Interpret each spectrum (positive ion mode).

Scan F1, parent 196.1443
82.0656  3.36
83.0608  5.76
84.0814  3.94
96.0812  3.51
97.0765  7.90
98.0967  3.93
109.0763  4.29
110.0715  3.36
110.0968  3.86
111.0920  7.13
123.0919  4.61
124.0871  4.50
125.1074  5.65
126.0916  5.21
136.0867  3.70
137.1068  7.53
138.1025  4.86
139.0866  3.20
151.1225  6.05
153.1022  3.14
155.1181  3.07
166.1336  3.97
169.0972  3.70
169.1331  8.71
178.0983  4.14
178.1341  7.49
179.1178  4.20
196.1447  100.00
Tentative composition C10H18N3O+. Retention 0.5 min.
Peaks: 82.0656 = C5H8N+; 83.0608 = C4H7N2+; 84.0814 = C5H10N+; 96.0812 = C6H10N+; 97.0765 = C5H9N2+ (C5H9NO lost); 98.0967 = C6H12N+ (C4H6N2O lost); 109.0763 = C6H9N2+ (C4H9NO lost); 110.0715 = C5H8N3+ (C5H10O lost); 110.0968 = C7H12N+ (C3H6N2O lost); 111.0920 = C6H11N2+ (C4H7NO lost); 123.0919 = C7H11N2+ (C3H7NO lost); 124.0871 = C6H10N3+ (C4H8O lost); 125.1074 = C7H13N2+ (C3H5NO lost); 126.0916 = C7H12NO+ (C3H6N2 lost); 136.0867 = C7H10N3+ (C3H8O lost); 137.1068 = C8H13N2+ (C2H5NO lost); 138.1025 = C7H12N3+ (C3H6O lost); 139.0866 = C7H11N2O+ (C3H7N lost); 151.1225 = C9H15N2+ (CH3NO lost); 153.1022 = C8H13N2O+ (C2H5N lost); 155.1181 = C8H15N2O+ (C2H3N lost); 166.1336 = C9H16N3+ (CH2O lost); 169.1331 = C9H17N2O+ (HCN lost); 178.1341 = C10H16N3+ (H2O lost); 179.1178 = C10H15N2O+ (NH3 lost); 196.1447 = precursor

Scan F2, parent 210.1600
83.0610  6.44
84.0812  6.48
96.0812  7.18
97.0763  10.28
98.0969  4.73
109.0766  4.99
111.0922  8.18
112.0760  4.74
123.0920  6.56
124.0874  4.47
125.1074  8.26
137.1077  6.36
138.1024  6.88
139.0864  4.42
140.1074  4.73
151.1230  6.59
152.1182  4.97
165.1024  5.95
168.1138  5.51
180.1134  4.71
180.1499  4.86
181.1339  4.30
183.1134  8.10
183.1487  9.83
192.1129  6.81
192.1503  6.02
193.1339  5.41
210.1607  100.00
Tentative composition C11H20N3O+. Retention 0.5 min.
Peaks: 83.0610 = C4H7N2+; 84.0812 = C5H10N+; 96.0812 = C6H10N+; 97.0763 = C5H9N2+; 98.0969 = C6H12N+; 109.0766 = C6H9N2+; 111.0922 = C6H11N2+ (C5H9NO lost); 112.0760 = C6H10NO+ (C5H10N2 lost); 123.0920 = C7H11N2+ (C4H9NO lost); 124.0874 = C6H10N3+ (C5H10O lost); 125.1074 = C7H13N2+ (C4H7NO lost); 137.1077 = C8H13N2+ (C3H7NO lost); 138.1024 = C7H12N3+ (C4H8O lost); 139.0864 = C7H11N2O+ (C4H9N lost); 140.1074 = C8H14NO+ (C3H6N2 lost); 151.1230 = C9H15N2+ (C2H5NO lost); 152.1182 = C8H14N3+ (C3H6O lost); 165.1024 = C9H13N2O+ (C2H7N lost); 168.1138 = C8H14N3O+ (C3H6 lost); 180.1134 = C9H14N3O+ (C2H6 lost); 180.1499 = C10H18N3+ (CH2O lost); 181.1339 = C10H17N2O+ (CH3N lost); 183.1487 = C10H19N2O+ (HCN lost); 192.1503 = C11H18N3+ (H2O lost); 193.1339 = C11H17N2O+ (NH3 lost); 210.1607 = precursor

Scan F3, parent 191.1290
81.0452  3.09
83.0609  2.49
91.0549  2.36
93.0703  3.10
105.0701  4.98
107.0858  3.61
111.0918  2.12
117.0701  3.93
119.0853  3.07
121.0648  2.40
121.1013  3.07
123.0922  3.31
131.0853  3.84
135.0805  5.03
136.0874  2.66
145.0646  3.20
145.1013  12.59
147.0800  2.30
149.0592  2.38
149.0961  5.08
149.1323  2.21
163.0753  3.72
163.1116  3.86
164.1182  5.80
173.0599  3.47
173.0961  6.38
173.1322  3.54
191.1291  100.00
Tentative composition C10H15N4+. This spectrum alone may not be enough to confirm it. Retention 0.5 min.
Structure candidates for C10H14N4 [M+H]+, most likely first: 1-(4-imidazol-1-ylbutyl)imidazole, c1cn(CCCCn2ccnc2)cn1 0.47; 2-[4-(1H-imidazol-2-yl)butyl]-1H-imidazole, c1c[nH]c(CCCCc2ncc[nH]2)n1 0.04; not listed 0.49
Peaks: 81.0452 = C4H5N2+; 83.0609 = C4H7N2+; 91.0549 = C7H7+; 93.0703 = C7H9+ (C3H6N4 lost); 105.0701 = C8H9+ (C2H6N4 lost); 107.0858 = C8H11+ (C2H4N4 lost); 111.0918 = C6H11N2+ (C4H4N2 lost); 123.0922 = C7H11N2+ (C3H4N2 lost); 136.0874 = C7H10N3+ (C3H5N lost); 145.0646 = C8H7N3+•; 147.0800 = C8H9N3+•; 163.1116 = C9H13N3+•; 164.1182 = C9H14N3+ (HCN lost); 173.0961 = C10H11N3+•; 191.1291 = precursor

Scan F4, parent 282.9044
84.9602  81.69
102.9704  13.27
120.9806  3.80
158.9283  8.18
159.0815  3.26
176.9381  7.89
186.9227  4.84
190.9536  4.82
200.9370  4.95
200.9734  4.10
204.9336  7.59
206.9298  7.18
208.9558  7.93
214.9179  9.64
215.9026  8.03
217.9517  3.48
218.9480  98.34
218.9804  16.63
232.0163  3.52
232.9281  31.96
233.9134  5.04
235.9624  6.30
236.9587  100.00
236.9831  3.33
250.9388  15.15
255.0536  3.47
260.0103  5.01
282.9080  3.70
Reads as inorganic or metal-containing ion. Retention 0.5 min.

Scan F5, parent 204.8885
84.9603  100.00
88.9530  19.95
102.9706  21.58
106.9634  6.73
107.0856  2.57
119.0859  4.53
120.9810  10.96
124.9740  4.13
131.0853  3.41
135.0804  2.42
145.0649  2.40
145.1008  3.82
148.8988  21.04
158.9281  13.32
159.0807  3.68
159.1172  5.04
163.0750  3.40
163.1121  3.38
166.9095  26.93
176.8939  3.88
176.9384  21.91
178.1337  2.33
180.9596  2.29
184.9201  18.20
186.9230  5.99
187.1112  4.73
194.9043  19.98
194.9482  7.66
Reads as inorganic or metal-containing ion. Retention 0.5 min.

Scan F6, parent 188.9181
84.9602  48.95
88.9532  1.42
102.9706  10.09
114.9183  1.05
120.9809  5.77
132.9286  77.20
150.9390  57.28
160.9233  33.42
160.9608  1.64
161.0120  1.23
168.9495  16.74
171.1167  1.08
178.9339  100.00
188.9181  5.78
Reads as inorganic or metal-containing ion. Retention 0.5 min.

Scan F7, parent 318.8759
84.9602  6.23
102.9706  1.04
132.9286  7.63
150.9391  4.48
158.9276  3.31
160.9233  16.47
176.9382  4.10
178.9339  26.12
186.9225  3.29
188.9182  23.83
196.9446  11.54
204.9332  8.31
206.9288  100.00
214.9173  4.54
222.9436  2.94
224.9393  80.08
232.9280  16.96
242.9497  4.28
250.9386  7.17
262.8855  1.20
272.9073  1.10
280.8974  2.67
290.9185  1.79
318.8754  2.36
Reads as inorganic or metal-containing ion. Retention 0.5 min.

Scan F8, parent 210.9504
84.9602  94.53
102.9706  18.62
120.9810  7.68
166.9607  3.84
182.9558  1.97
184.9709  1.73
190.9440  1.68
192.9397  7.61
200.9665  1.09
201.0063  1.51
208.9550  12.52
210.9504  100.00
Reads as inorganic or metal-containing ion. Retention 0.5 min.

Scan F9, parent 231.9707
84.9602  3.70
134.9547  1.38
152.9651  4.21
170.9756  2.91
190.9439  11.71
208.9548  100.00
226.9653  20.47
Reads as inorganic or metal-containing ion. Retention 0.6 min.

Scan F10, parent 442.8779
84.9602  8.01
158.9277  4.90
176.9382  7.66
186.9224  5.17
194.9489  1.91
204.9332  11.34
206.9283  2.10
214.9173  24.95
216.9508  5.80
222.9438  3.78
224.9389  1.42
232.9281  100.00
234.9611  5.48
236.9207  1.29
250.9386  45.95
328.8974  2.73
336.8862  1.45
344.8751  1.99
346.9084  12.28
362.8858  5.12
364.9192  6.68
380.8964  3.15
Reads as inorganic or metal-containing ion. Retention 0.6 min.

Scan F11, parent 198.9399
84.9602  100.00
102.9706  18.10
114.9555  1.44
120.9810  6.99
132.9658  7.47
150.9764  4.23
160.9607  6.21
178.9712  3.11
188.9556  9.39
Reads as inorganic or metal-containing ion. Retention 0.6 min.

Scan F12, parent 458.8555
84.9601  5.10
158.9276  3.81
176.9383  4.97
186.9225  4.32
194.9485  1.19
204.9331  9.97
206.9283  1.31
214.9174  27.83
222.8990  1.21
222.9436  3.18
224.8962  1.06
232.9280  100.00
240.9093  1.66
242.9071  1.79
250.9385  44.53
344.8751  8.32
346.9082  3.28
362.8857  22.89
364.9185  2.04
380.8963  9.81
Reads as inorganic or metal-containing ion. Retention 0.6 min.

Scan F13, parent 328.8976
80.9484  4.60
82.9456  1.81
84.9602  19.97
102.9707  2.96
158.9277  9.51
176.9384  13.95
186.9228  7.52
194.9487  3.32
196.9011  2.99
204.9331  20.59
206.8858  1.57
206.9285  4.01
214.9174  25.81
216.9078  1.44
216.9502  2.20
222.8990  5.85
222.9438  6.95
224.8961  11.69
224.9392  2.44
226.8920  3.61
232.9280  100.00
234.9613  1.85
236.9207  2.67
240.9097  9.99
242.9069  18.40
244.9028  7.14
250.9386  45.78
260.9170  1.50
Reads as inorganic or metal-containing ion. Retention 0.6 min.

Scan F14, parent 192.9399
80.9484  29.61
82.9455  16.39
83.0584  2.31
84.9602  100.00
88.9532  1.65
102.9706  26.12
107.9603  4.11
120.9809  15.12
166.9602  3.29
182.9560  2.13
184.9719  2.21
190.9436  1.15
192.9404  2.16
Reads as inorganic or metal-containing ion. Retention 0.6 min.

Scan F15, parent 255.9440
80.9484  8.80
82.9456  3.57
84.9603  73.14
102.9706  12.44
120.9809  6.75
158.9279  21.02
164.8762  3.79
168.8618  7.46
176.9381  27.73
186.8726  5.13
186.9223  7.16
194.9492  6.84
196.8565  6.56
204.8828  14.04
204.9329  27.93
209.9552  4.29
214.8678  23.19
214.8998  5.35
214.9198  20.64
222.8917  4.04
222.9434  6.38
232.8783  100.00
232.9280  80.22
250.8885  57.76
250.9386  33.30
Reads as inorganic or metal-containing ion. Retention 0.6 min.

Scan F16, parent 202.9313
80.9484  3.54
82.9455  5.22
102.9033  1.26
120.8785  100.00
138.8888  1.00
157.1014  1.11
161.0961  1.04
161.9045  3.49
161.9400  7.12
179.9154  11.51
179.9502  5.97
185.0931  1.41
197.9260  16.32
Reads as inorganic or metal-containing ion. Retention 0.6 min.

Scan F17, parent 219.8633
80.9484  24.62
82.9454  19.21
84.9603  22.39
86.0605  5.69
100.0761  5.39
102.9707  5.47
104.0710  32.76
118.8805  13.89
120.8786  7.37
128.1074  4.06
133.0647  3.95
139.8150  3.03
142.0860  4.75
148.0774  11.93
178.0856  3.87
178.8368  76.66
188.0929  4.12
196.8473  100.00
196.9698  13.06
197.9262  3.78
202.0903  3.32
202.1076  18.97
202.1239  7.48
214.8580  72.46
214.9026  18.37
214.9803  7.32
Reads as inorganic or metal-containing ion. Retention 0.6 min.

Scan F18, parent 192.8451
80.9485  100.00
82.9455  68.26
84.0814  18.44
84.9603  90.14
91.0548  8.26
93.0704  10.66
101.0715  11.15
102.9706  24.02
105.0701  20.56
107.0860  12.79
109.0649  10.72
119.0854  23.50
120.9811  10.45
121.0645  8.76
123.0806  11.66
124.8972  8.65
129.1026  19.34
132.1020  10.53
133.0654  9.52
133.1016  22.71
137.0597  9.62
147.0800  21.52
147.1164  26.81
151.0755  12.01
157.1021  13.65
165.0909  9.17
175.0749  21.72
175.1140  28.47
No confident match or formula. Retention 0.6 min.

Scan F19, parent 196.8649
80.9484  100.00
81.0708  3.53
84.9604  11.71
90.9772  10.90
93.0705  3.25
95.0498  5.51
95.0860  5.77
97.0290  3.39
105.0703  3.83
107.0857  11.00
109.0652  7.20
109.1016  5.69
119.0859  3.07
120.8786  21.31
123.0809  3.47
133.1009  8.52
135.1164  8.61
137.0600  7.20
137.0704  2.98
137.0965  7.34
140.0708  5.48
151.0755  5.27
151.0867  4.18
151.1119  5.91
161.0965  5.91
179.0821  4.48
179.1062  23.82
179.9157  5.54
No annotation. Retention 0.6 min.

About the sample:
Source given for the study: environmental samples
Instrument: Q Exactive
Preparation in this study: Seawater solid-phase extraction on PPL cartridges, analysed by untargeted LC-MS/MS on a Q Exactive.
Extract: PPL solid-phase extraction
Material: coastal sea water DOM
Dataset: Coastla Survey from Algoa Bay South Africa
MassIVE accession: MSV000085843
